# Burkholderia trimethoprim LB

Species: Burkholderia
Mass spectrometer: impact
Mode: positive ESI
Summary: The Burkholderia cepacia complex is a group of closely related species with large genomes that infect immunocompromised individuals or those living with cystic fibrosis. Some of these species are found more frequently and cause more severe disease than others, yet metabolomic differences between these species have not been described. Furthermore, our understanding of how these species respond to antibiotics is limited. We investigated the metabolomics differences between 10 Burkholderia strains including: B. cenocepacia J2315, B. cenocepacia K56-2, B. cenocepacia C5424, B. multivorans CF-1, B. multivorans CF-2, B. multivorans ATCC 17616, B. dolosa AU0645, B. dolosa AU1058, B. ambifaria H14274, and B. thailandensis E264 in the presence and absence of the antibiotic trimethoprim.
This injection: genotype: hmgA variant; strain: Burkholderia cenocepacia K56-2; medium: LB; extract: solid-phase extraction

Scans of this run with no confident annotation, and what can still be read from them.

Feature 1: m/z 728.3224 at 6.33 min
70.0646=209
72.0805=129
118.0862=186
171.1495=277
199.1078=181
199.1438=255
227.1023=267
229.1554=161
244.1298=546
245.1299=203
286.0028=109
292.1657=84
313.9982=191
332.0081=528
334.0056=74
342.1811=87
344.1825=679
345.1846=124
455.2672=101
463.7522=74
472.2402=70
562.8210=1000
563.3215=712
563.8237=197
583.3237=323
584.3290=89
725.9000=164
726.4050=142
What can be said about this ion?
Small ions: 171.1495 C9H19N2O+, 118.0862 C5H12NO2+, 72.0805 C4H10N+, 70.0646 C4H8N+. Commonly read as 70.0646 (proline immonium), though other structures fit.

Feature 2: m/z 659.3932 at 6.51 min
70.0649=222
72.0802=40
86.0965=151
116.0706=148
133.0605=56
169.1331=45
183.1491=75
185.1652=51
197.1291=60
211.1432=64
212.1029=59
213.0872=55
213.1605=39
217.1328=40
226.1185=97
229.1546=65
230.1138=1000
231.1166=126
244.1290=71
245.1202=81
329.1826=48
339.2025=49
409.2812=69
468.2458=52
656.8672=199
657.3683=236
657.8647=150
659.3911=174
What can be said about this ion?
Small ions: 116.0706 C5H10NO2+, 86.0965 C5H12N+, 70.0649 C4H8N+. Commonly read as 86.0965 (leucine or isoleucine immonium), 70.0649 (proline immonium), though other structures fit.

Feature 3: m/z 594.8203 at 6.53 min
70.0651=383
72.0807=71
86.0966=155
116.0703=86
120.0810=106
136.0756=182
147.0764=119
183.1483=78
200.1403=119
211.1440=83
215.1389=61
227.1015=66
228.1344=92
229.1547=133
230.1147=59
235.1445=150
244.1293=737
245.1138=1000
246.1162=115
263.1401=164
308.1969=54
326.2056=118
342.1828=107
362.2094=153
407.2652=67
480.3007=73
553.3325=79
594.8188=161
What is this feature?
Small ions: 147.0764 C5H11N2O3+, 136.0756 C8H10NO+, 116.0703 C5H10NO2+, 86.0966 C5H12N+, 72.0807 C4H10N+, 70.0651 C4H8N+. Commonly read as 136.0756 (tyrosine immonium), 86.0966 (leucine or isoleucine immonium), 70.0651 (proline immonium), though other structures fit.

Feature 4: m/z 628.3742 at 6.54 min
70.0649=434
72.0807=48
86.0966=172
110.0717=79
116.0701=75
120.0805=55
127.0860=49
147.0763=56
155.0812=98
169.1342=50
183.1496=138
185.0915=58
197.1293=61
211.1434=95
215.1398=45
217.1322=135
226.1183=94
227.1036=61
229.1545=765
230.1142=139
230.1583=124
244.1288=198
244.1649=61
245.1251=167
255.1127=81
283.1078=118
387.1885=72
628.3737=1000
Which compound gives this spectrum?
Small ions: 155.0812 C7H11N2O2+, 147.0763 C5H11N2O3+, 127.0860 C6H11N2O+, 116.0701 C5H10NO2+, 110.0717 C5H8N3+, 86.0966 C5H12N+, 72.0807 C4H10N+, 70.0649 C4H8N+. Commonly read as 86.0966 (leucine or isoleucine immonium), 70.0649 (proline immonium), though other structures fit.

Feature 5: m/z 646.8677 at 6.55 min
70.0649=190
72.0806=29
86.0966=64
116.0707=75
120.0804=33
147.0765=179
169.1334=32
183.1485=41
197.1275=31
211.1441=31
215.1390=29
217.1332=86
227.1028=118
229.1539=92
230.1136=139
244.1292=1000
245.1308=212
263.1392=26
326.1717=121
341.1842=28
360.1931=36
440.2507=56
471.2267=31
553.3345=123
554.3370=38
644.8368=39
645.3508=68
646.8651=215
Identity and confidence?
Small ions: 147.0765 C5H11N2O3+, 116.0707 C5H10NO2+, 86.0966 C5H12N+, 70.0649 C4H8N+. Commonly read as 70.0649 (proline immonium), though other structures fit.

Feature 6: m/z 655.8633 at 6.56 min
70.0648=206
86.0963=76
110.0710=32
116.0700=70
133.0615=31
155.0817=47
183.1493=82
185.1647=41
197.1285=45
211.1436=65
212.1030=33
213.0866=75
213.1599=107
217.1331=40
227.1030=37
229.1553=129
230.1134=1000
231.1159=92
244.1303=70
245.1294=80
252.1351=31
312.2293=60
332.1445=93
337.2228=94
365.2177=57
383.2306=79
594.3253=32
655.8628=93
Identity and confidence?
Small ions: 86.0963 C5H12N+, 70.0648 C4H8N+. Commonly read as 70.0648 (proline immonium), though other structures fit.

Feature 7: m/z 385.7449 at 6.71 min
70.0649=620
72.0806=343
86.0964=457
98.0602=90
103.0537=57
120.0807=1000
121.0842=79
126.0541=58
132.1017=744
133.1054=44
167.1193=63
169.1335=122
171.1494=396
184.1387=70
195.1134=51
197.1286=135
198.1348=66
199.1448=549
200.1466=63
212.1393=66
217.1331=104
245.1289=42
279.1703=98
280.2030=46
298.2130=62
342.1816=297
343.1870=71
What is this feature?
Small ions: 171.1494 C9H19N2O+, 169.1335 C9H17N2O+, 132.1017 C6H14NO2+, 103.0537 C8H7+, 98.0602 C5H8NO+, 86.0964 C5H12N+, 72.0806 C4H10N+, 70.0649 C4H8N+. Commonly read as 86.0964 (leucine or isoleucine immonium), 70.0649 (proline immonium), though other structures fit.

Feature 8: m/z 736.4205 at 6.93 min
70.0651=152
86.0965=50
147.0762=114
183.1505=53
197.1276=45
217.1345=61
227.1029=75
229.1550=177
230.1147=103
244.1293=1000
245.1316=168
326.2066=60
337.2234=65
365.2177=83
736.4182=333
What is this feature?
Small ions: 147.0762 C5H11N2O3+, 70.0651 C4H8N+. Commonly read as 70.0651 (proline immonium), though other structures fit.

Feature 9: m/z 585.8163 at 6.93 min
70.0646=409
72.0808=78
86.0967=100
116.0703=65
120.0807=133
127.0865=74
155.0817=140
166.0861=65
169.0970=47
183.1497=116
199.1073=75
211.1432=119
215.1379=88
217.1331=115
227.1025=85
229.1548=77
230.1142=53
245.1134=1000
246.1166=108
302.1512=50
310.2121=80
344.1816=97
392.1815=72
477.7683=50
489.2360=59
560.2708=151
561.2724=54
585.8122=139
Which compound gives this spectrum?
Small ions: 155.0817 C7H11N2O2+, 127.0865 C6H11N2O+, 116.0703 C5H10NO2+, 86.0967 C5H12N+, 72.0808 C4H10N+, 70.0646 C4H8N+. Commonly read as 70.0646 (proline immonium), though other structures fit.

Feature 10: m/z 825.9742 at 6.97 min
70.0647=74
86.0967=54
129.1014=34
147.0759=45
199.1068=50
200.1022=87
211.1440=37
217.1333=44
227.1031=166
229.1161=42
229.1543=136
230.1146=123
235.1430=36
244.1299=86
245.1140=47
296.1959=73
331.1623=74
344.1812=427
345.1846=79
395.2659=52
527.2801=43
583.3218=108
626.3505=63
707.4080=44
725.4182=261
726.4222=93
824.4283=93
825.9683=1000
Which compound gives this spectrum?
Small ions: 147.0759 C5H11N2O3+, 86.0967 C5H12N+, 70.0647 C4H8N+. Commonly read as 70.0647 (proline immonium), though other structures fit.

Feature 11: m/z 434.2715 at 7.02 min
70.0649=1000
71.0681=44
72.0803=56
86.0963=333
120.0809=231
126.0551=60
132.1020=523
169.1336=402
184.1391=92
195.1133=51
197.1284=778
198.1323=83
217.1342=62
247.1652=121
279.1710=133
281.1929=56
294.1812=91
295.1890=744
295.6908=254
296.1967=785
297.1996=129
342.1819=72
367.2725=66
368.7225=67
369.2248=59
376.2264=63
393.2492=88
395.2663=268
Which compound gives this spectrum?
Small ions: 169.1336 C9H17N2O+, 132.1020 C6H14NO2+, 126.0551 C6H8NO2+, 86.0963 C5H12N+, 72.0803 C4H10N+, 70.0649 C4H8N+. Commonly read as 86.0963 (leucine or isoleucine immonium), 70.0649 (proline immonium), though other structures fit.

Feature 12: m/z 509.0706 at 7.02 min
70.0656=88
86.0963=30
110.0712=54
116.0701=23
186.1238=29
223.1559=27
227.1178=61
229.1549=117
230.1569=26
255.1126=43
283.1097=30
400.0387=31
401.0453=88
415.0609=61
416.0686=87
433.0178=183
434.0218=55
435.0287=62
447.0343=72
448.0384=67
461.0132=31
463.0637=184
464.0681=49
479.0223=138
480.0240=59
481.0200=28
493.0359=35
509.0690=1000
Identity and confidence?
Precursor loses CH2O2 to 463.0637. Small ions: 116.0701 C5H10NO2+, 110.0712 C5H8N3+, 86.0963 C5H12N+, 70.0656 C4H8N+. Commonly read as 110.0712 (histidine immonium), 86.0963 (leucine or isoleucine immonium), 70.0656 (proline immonium), though other structures fit.

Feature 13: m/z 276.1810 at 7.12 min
69.0329=43 (C4H5O+)
71.0489=98 (C4H7O+)
86.0597=99 (C4H8NO+)
87.0436=28
102.0545=90 (C4H8NO2+)
104.0703=117 (C4H10NO2+)
109.1011=51 (C8H13+)
112.0394=177 (C5H6NO2+)
115.0390=82 (C5H7O3+)
117.0546=27
127.1113=184 (C8H15O+)
130.0497=428 (C5H8NO3+)
131.0534=27
132.0655=124 (C5H10NO3+)
148.0603=249 (C5H10NO4+)
149.0629=28
150.0759=1000 (C5H12NO4+)
151.0791=58
274.1650=214
276.1803=183 (C13H26NO5+ (precursor))
Identity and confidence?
Best ion formula, uncertain: C13H26NO5+. Estimated probability 0.82.

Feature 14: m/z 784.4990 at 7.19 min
70.0647=266 (C4H8N+)
72.0806=75 (C4H10N+)
86.0968=102 (C5H12N+)
120.0807=207
126.0546=94 (C6H8NO2+)
169.1333=65 (C9H17N2O+)
183.1496=75
185.1653=176 (C10H21N2O+)
195.1129=104 (C10H15N2O2+)
197.1288=85 (C10H17N2O2+)
211.1447=79 (C11H19N2O2+)
213.1602=297 (C11H21N2O2+)
217.1342=177 (C13H17N2O+)
229.1546=891 (C11H21N2O3+)
230.1579=97
244.1288=60 (C10H18N3O4+)
245.1271=355 (C12H15N5O+•)
246.1258=82
263.1397=61 (C14H19N2O3+)
279.1712=126
342.1821=136 (C21H26O4+•)
360.1920=148
376.2238=336
377.2275=65
473.2762=840 (C25H37N4O5+)
474.2791=240
781.4606=59
784.4968=1000 (C41H66N7O8+ (precursor))
What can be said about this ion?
Likely formula C41H65N7O8 ([M+H]+, ion C41H66N7O8+). Estimated probability 0.79.

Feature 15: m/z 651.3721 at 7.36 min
70.0644=240 (C4H8N+)
86.0955=24
120.0790=23
130.0495=21
147.0755=123 (C5H11N2O3+)
217.1311=23
227.1012=55
229.1539=33
230.1123=23
244.1277=1000 (C8H16N6O3+•)
245.1301=110
309.1789=51
344.1801=37
408.2466=29
550.2881=21
651.3679=48 (C31H51N6O9+ (precursor))
Which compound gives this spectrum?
Best ion formula, uncertain: C31H51N6O9+. Estimated probability 0.77.

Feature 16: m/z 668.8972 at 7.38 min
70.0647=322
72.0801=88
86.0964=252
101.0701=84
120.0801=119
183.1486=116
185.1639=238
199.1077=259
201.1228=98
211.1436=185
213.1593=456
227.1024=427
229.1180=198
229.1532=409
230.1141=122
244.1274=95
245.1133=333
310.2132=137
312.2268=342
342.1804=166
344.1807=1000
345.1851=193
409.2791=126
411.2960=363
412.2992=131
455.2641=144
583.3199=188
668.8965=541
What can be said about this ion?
Small ions: 86.0964 C5H12N+, 70.0647 C4H8N+. Commonly read as 86.0964 (leucine or isoleucine immonium), 70.0647 (proline immonium), though other structures fit.

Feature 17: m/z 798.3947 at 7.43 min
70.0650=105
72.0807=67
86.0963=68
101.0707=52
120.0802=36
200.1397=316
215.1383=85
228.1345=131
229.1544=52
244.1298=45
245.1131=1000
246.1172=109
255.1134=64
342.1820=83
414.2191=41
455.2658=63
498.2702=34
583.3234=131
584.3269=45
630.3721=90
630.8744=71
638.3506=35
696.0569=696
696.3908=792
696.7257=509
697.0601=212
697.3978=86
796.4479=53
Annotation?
Small ions: 101.0707 C4H9N2O+, 86.0963 C5H12N+, 72.0807 C4H10N+, 70.0650 C4H8N+.

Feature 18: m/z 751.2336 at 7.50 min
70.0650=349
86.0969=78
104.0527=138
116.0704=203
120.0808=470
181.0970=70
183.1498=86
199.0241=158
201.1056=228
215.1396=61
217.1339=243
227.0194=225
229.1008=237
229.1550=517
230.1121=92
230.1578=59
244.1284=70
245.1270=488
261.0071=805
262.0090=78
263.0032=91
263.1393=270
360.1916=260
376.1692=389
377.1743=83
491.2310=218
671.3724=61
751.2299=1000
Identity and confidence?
Small ions: 116.0704 C5H10NO2+, 70.0650 C4H8N+. Commonly read as 70.0650 (proline immonium), though other structures fit.

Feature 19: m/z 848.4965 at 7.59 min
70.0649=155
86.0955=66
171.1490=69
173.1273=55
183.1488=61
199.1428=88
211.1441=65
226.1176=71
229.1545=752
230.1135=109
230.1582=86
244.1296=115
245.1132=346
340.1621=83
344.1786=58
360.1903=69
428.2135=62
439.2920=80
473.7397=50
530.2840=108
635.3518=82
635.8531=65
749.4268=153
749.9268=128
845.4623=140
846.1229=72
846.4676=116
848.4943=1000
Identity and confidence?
Small ions: 171.1490 C9H19N2O+, 70.0649 C4H8N+. Commonly read as 70.0649 (proline immonium), though other structures fit.
